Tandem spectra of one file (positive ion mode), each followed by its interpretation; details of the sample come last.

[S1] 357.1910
275.1276 100 C16H19O4+ (loss of C2H10O3)
243.1016 47 C15H15O3+ (loss of C3H14O4)
215.1068 40
293.1380 37 C16H21O5+ (loss of C2H8O2)
201.0909 27
247.1328 27 C15H19O3+ (loss of C3H10O4)
173.0961 23 C12H13O+ (loss of C6H16O6)
233.1172 19
261.1120 18 C15H17O4+ (loss of C3H12O3)
197.0961 14
187.1118 14 C13H15O+ (loss of C5H14O6)
225.0913 13 C15H13O2+ (loss of C3H16O5)
307.1534 13 C17H23O5+ (loss of CH6O2)
183.0805 11 C13H11O+ (loss of C5H18O6)
Call: Ion C18H29O7+, likely [M+H]+ of C18H28O7; structure open. Eluted at 8.3 min.

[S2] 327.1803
203.1066 100
235.1328 69 C14H19O3+ (loss of C3H8O3)
217.1225 41 C14H17O2+ (loss of C3H10O4)
249.1484 38 C15H21O3+ (loss of C2H6O3)
267.1588 31 C15H23O4+ (loss of C2H4O2)
199.1117 30 C14H15O+ (loss of C3H12O5)
245.1171 30 C15H17O3+ (loss of C2H10O3)
175.1118 27 C12H15O+ (loss of C5H12O5)
157.1012 22 C12H13+ (loss of C5H14O6)
227.1068 21 C15H15O2+ (loss of C2H12O4)
185.0961 20
277.1431 20 C16H21O4+ (loss of CH6O2)
207.1380 13 C13H19O2+ (loss of C4H8O4)
259.1328 11 C16H19O3+ (loss of CH8O3)
Call: Ion C17H27O6+, likely [M+H]+ of C17H26O6; structure open. Eluted at 8.4 min.

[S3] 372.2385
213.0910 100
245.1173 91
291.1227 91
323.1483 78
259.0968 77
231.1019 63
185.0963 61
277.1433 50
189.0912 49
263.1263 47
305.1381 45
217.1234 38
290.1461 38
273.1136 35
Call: Likely calcium adduct ion: CaC14H37N4O3Na+. Eluted at 8.4 min.

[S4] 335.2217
139.1116 100 C9H15O+ (loss of C11H16O3)
303.1590 82
157.1225 45 C9H17O2+ (loss of C11H14O2)
317.1743 41
95.0857 41 C7H11+
243.1377 34
285.1485 32
121.1011 32 C9H13+
163.0756 28 C10H11O2+ (loss of C10H20O2)
135.0803 28 C9H11O+
257.1540 27 C17H21O2+ (loss of C3H10O2)
107.0857 26 C8H11+
119.0854 26 C9H11+
137.0963 25 C9H13O+ (loss of C11H18O3)
Call: Ion C20H31O4+, likely [M+H]+ of C20H30O4; structure open. Eluted at 8.4 min.
Chance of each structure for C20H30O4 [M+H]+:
- 1,4-Dihydroxycembra-2E,7E,11Z-trien-20,10-olide (3), CC1=CCCC(C)(O)C=CC(O)(C(C)C)CCC2=CC(C1)OC2=O, p=0.04
- trochelioid B, CC1=CCCC(C)(O)C(O)CCC(C)=CC2OC(=O)C(C)=C2CC1, p=0.04
- not listed, p=0.92

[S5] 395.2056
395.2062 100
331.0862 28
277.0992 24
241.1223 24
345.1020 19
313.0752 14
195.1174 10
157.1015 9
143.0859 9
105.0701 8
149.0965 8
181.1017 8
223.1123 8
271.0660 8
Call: Fragments with one fitting formula: 157.1015 C12H13+, 149.0965 C10H13O+, 143.0859 C11H11+, 105.0701 C8H9+. Eluted at 8.4 min.

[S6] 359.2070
249.1485 100 C15H21O3+ (loss of C3H10O4)
217.1225 97
281.1747 39 C16H25O4+ (loss of C2H6O3)
199.1118 25
171.1169 24 C13H15+ (loss of C5H16O7)
245.1172 18 C15H17O3+ (loss of C3H14O4)
277.1432 16 C16H21O4+ (loss of C2H10O3)
231.1381 13 C15H19O2+ (loss of C3H12O5)
259.1327 11 C16H19O3+ (loss of C2H12O4)
189.1274 11 C13H17O+ (loss of C5H14O6)
133.0648 10 C9H9O+
207.1380 8 C13H19O2+ (loss of C5H12O5)
227.1068 8 C15H15O2+ (loss of C3H16O5)
175.1117 7 C12H15O+ (loss of C6H16O6)
Call: Ion C18H31O7+, likely [M+H]+ of C18H30O7; structure open. Eluted at 8.4 min.

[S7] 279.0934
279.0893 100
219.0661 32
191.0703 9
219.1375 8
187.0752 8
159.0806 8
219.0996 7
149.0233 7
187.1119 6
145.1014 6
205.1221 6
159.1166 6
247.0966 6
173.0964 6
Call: Not annotated. Eluted at 8.4 min.

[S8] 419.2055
419.2064 100 C23H31O7+ (precursor)
109.0647 13 C7H9O+
159.0808 11 C11H11O+
81.0701 11 C6H9+
369.1694 9 C22H25O5+ (loss of CH6O2)
239.1073 7 C16H15O2+ (loss of C7H16O5)
93.0699 7 C7H9+
157.1013 7 C12H13+
199.1112 7 C14H15O+
105.0697 7 C8H9+
149.0963 6 C10H13O+
295.1694 6 C20H23O2+ (loss of C3H8O5)
133.1013 6 C10H13+
119.0857 6 C9H11+
Call: Ion formula probably C23H31O7+. A better scan would help confirm this. Eluted at 8.4 min.

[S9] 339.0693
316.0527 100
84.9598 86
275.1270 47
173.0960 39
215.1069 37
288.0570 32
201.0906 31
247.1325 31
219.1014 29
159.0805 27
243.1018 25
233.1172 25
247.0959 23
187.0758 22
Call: Unknown. Eluted at 8.5 min.

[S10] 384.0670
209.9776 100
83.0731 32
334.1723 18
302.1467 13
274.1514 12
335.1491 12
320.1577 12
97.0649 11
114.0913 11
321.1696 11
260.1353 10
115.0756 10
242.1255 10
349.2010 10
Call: Fragments with one fitting formula: 115.0756 C6H11O2+, 114.0913 C6H12NO+, 97.0649 C6H9O+. Candidate ion formulas, none certain: C14H14N3O10+ 0.09. Eluted at 8.5 min.

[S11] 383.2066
333.1698 100 C19H25O5+ (loss of CH6O2)
301.1432 83 C18H21O4+ (loss of C2H10O3)
241.1222 82
273.1485 69 C17H21O3+ (loss of C3H10O4)
269.1167 41 C17H17O3+ (loss of C3H14O4)
199.1120 34 C14H15O+ (loss of C6H16O6)
259.1324 33
227.1065 33
287.1279 31 C17H19O4+ (loss of C3H12O3)
255.1377 31 C17H19O2+ (loss of C3H12O5)
213.1282 30
319.1542 28 C18H23O5+ (loss of C2H8O2)
223.1116 28
107.0856 26 C8H11+
Call: Ion formula probably C20H31O7+. Eluted at 8.5 min.

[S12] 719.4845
156.1020 100 C8H14NO2+
719.4844 88 C40H67N2O9+ (precursor)
701.4737 26 C40H65N2O8+ (loss of H2O)
683.4631 16 C40H63N2O7+ (loss of 2 H2O)
665.4531 9 C40H61N2O6+ (loss of 3 H2O)
112.1121 8 C7H14N+
187.1117 5 C13H15O+
110.0965 3
128.1070 3
109.1012 2
Call: Ion formula probably C40H67N2O9+. Eluted at 8.5 min.

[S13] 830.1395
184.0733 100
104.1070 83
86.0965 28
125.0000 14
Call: Fragments with one fitting formula: 104.1070 C5H14NO+, 86.0965 C5H12N+. Eluted at 8.5 min.

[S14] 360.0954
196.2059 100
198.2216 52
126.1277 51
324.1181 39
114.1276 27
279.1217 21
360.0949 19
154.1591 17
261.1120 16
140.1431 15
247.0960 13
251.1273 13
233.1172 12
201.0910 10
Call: Mass differences fit HCl to 324.1181. Fragments with one fitting formula: 154.1591 C10H20N+, 140.1431 C9H18N+, 126.1277 C8H16N+, 114.1276 C7H16N+. Eluted at 8.5 min.

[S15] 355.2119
259.1326 100 C16H19O3+ (loss of C3H12O3)
241.1222 79 C16H17O2+ (loss of C3H14O4)
213.1272 61
291.1581 44 C17H23O4+ (loss of C2H8O2)
273.1479 38 C17H21O3+ (loss of C2H10O3)
231.1379 26
305.1738 25 C18H25O4+ (loss of CH6O2)
223.1118 25 C16H15O+ (loss of C3H16O5)
199.1116 23
195.1167 22 C15H15+ (loss of C4H16O6)
245.1534 19 C16H21O2+ (loss of C3H10O4)
245.1170 18
231.1015 17
171.1168 17 C13H15+ (loss of C6H16O6)
Call: Ion C19H31O6+, likely [M+H]+ of C19H30O6; structure open. Eluted at 8.5 min.

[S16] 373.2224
241.1222 100 C16H17O2+ (loss of C3H16O5)
259.1327 73 C16H19O3+ (loss of C3H14O4)
273.1482 52 C17H21O3+ (loss of C2H12O4)
291.1587 47 C17H23O4+ (loss of C2H10O3)
213.1273 45
223.1118 43
305.1742 38 C18H25O4+ (loss of CH8O3)
199.1116 22 C14H15O+ (loss of C5H18O6)
231.1379 18
245.1534 17 C16H21O2+ (loss of C3H12O5)
181.1011 17 C14H13+ (loss of C5H20O7)
195.1167 16 C15H15+ (loss of C4H18O7)
171.1168 13 C13H15+
255.1378 9 C17H19O2+ (loss of C2H14O5)
Call: Ion C19H33O7+, likely [M+H]+ of C19H32O7; structure open. Eluted at 8.5 min.

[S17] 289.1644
193.0860 100 C11H13O3+ (loss of C3H12O3)
225.1121 70 C12H17O4+ (loss of C2H8O2)
147.0804 54 C10H11O+ (loss of C4H14O5)
165.0912 42
213.1481 33 C12H21O3+ (loss of C2H4O3)
175.0755 31 C11H11O2+ (loss of C3H14O4)
207.1016 28 C12H15O3+ (loss of C2H10O3)
137.0961 25 C9H13O+ (loss of C5H12O5)
119.0855 24 C9H11+ (loss of C5H14O6)
275.1487 23 C13H23O6+ (loss of CH2)
239.1272 20 C13H19O4+ (loss of CH6O2)
121.1013 15 C9H13+ (loss of C5H12O6)
107.0854 15 C8H11+ (loss of C6H14O6)
149.0964 14 C10H13O+ (loss of C4H12O5)
Call: Tentatively trimethyl octane-1,1,8-tricarboxylate, COC(=O)CCCCCCCC(C(=O)OC)C(=O)OC or a related isomer (C14H24O6, [M+H]+). Likely class: Fatty Acyls. Eluted at 8.6 min.
Chance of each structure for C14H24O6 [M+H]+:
- trimethyl octane-1,1,8-tricarboxylate, COC(=O)CCCCCCCC(C(=O)OC)C(=O)OC, p=0.13
- not listed, p=0.87

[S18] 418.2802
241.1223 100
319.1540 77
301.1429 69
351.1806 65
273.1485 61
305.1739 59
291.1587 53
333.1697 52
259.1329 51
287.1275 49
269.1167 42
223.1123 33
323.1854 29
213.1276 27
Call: Unassigned. Eluted at 8.6 min.

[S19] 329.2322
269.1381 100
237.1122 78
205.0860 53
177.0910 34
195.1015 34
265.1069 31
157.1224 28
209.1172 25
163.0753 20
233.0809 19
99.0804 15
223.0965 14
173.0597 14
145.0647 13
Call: Fragments with one fitting formula: 157.1224 C9H17O2+, 99.0804 C6H11O+. Eluted at 8.6 min.

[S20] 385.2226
271.1326 100 C17H19O3+ (loss of C3H14O4)
303.1587 75 C18H23O4+ (loss of C2H10O3)
253.1221 48 C17H17O2+ (loss of C3H16O5)
243.1381 42
225.1275 40
317.1747 30 C19H25O4+ (loss of CH8O3)
211.1118 28 C15H15O+ (loss of C5H18O6)
285.1486 24 C18H21O3+ (loss of C2H12O4)
207.1171 22 C16H15+ (loss of C4H18O7)
229.1231 19
183.1164 18 C14H15+
257.1529 17 C17H21O2+ (loss of C3H12O5)
209.9773 13
197.1330 12 C15H17+ (loss of C5H16O7)
Call: Ion formula probably C20H33O7+. Eluted at 8.6 min.

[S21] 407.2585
407.2581 100 C27H35O3+ (precursor)
145.1013 23 C11H13+
105.0701 20 C8H9+
95.0492 19 C6H7O+
119.0855 18 C9H11+
157.1013 16 C12H13+
199.1119 16 C14H15O+
171.1165 16 C13H15+
159.1169 15 C12H15+
107.0856 15 C8H11+
93.0699 14 C7H9+
143.0857 14 C11H11+
151.0755 13 C9H11O2+
161.0960 13 C11H13O+
Call: Ion formula probably C27H35O3+. Eluted at 8.7 min.

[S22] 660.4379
660.4372 100 C40H58N3O5+ (precursor)
642.4244 16 C40H56N3O4+ (loss of H2O)
409.2842 13 C26H37N2O2+
427.2943 10 C26H39N2O3+
98.0963 4 C6H12N+
244.2062 4 C17H26N+
266.2111 4 C16H28NO2+
242.1902 2 C17H24N+
148.0754 2 C9H10NO+
184.0734 2 C9H12O4+•
81.0700 2 C6H9+
146.0599 1 C9H8NO+
573.4448 1
624.4126 1
Call: Ion formula probably C40H58N3O5+. Eluted at 8.7 min.

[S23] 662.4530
662.4527 100 C40H60N3O5+ (precursor)
411.3004 25 C26H39N2O2+
644.4421 19 C40H58N3O4+ (loss of H2O)
429.3108 19 C26H41N2O3+
148.0756 8 C9H10NO+
98.0964 6 C6H12N+
244.2059 5 C17H26N+
427.2953 5 C26H39N2O3+
409.2848 5 C26H37N2O2+
262.2162 4 C17H28NO+
147.1167 4 C11H15+
626.4313 4 C40H56N3O3+ (loss of 2 H2O)
393.2898 3 C26H37N2O+
152.1434 2 C10H18N+
Call: Ion formula probably C40H60N3O5+. Eluted at 8.8 min.

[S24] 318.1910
177.0910 100
209.1173 80 C12H17O3+ (loss of C3H11NO3)
287.1487 62 C14H23O6+ (loss of CH5N)
191.1066 47 C12H15O2+ (loss of C3H13NO4)
241.1434 16 C13H21O4+ (loss of C2H7NO2)
256.2634 10
131.0855 10 C10H11+ (loss of C5H17NO6)
149.0961 9 C10H13O+ (loss of C5H15NO5)
237.1122 5 C13H17O4+ (loss of C2H11NO2)
301.1636 5 C15H25O6+ (loss of NH3)
79.0544 4 C6H7+
159.0805 4 C11H11O+ (loss of C4H17NO5)
117.0698 4 C9H9+
269.1378 4 C14H21O5+ (loss of CH7NO)
Call: Ion C15H28NO6+, likely [M+NH4]+ of C15H24O6; structure open. Likely class: Fatty Acyls. Eluted at 8.8 min.

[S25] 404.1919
137.0597 100 C8H9O2+
165.0546 35 C9H9O3+
197.0808 23 C10H13O4+
91.0542 7 C7H7+
109.0648 6 C7H9O+
133.0282 5 C8H5O2+
159.0656 5 C7H11O4+
95.0491 4 C6H7O+
105.0334 4 C7H5O+
Call: Ion formula probably C18H30NO9+. Eluted at 8.8 min.

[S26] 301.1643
177.0910 100
209.1171 54 C12H17O3+ (loss of C3H8O3)
191.1066 48 C12H15O2+ (loss of C3H10O4)
149.0962 19 C10H13O+ (loss of C5H12O5)
240.2321 19
131.0857 18 C10H11+ (loss of C5H14O6)
159.0806 16 C11H11O+ (loss of C4H14O5)
237.1114 15 C13H17O4+ (loss of C2H8O2)
205.0861 10 C12H13O3+ (loss of C3H12O3)
287.1491 9 C14H23O6+ (loss of CH2)
135.0802 9 C9H11O+ (loss of C6H14O5)
117.0699 9 C9H9+ (loss of C6H16O6)
79.0543 9 C6H7+
187.0744 8 C12H11O2+ (loss of C3H14O4)
Call: Ion C15H25O6+, likely [M+H]+ of C15H24O6; structure open. Eluted at 8.8 min.

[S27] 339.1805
275.1270 100 C16H19O4+ (loss of C2H8O2)
201.0906 89
159.0806 86 C11H11O+ (loss of C7H16O5)
229.0863 86
219.1012 77 C13H15O3+ (loss of C5H12O3)
215.1067 75
247.1324 74 C15H19O3+ (loss of C3H8O3)
169.1012 70 C13H13+ (loss of C5H14O6)
261.1478 69 C16H21O3+ (loss of C2H6O3)
229.1219 64 C15H17O2+ (loss of C3H10O4)
187.0756 63
173.0962 63 C12H13O+ (loss of C6H14O5)
189.0912 60 C12H13O2+ (loss of C6H14O4)
247.0956 55
Call: Ion C18H27O6+, likely [M+H]+ of C18H26O6; structure open. Eluted at 8.8 min.

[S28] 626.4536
626.4531 100 C37H60N3O5+ (precursor)
608.4410 17 C37H58N3O4+ (loss of H2O)
486.3318 11 C28H44N3O4+ (loss of C9H16O)
468.3216 9 C28H42N3O3+ (loss of C9H18O2)
504.3437 6 C28H46N3O5+ (loss of C9H14)
590.4299 6 C37H56N3O3+ (loss of 2 H2O)
98.0963 4 C6H12N+
180.1021 3 C10H14NO2+
222.1856 3 C14H24NO+
279.2437 3 C17H31N2O+
162.0910 2 C10H12NO+
244.2048 2
262.2164 1 C17H28NO+
107.0856 1 C8H11+
Call: Ion formula probably C37H60N3O5+. Eluted at 8.8 min.
Chance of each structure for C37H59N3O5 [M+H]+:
- CCCCCC1C=CC(CCCCCC(C(=O)O)C(O)C2C=CC3C(Cc4ccnc(N)c4)C(CNCC)CC3(O)C2)C(O)C1, p=0.09
- CCCCCC1C=CC(CCCCCC(C(=O)O)C(O)CCC2(O)CC(CC3=CCNC(N)=C3)CC2Cc2ccc[nH]2)C(O)C1, p=0.08
- not listed, p=0.83

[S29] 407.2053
407.2057 100 C22H31O7+ (precursor)
264.2685 37
114.0916 9
105.0702 9 C8H9+
133.1014 7 C10H13+
143.0860 6 C11H11+
93.0702 6 C7H9+
171.1169 6 C13H15+
131.0859 6 C10H11+
297.1490 6 C19H21O3+ (loss of C3H10O4)
107.0858 6 C8H11+
95.0858 6 C7H11+
119.0854 5 C9H11+
126.0316 5 C6H6O3+•
Call: Ion C22H31O7+, likely [M+H]+ of C22H30O7; structure open. A better scan would help confirm this. Eluted at 8.8 min.

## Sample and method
Source given for the study: environmental samples
Acquired on: Q Exactive
Material: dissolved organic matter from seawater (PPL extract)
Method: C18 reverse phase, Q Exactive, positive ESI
Extract: solid phase extraction (PPL), methanol
Project: Lab ETNP 2017 and 2018
